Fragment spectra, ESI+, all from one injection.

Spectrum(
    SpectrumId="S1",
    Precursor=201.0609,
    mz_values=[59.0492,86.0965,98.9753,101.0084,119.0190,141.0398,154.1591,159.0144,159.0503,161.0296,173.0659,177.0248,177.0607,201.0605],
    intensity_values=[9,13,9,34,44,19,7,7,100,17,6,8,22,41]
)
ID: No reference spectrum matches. No formula scored well. Neutral losses: C2H2O to 159.0503, C2H4O2 to 141.0398. RT = 0.7 min Energy setting: 30.

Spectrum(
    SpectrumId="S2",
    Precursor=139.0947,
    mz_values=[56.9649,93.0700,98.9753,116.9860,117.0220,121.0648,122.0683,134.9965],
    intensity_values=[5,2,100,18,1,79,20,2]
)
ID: Composition C8H12NO+; not identified further. What was isolated is the M+1 isotope of that ion. RT = 0.5 min Energy setting: 30.

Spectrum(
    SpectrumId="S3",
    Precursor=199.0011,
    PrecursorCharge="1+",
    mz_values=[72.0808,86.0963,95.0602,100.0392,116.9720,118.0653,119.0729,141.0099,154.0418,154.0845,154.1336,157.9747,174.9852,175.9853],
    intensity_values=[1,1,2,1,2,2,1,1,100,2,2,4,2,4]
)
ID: Reads as inorganic or metal-containing ion. A better scan would help confirm this. RT = 1.1 min Energy setting: 30.

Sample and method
Organism: Medicago sativa (alfalfa silage)
MS platform: Thermo Orbitrap Exploris 120
Sample: treatment: Lactiplantibacillus plantarum BX62 inoculation; method: positive mode; material: alfalfa silage; sample source: BX62 Silage; factor: BX62 inoculation; chromatography: Reversed phase; Phenomenex Kinetex HILIC (50 x 2.1 mm, 2.6 μm)
Title: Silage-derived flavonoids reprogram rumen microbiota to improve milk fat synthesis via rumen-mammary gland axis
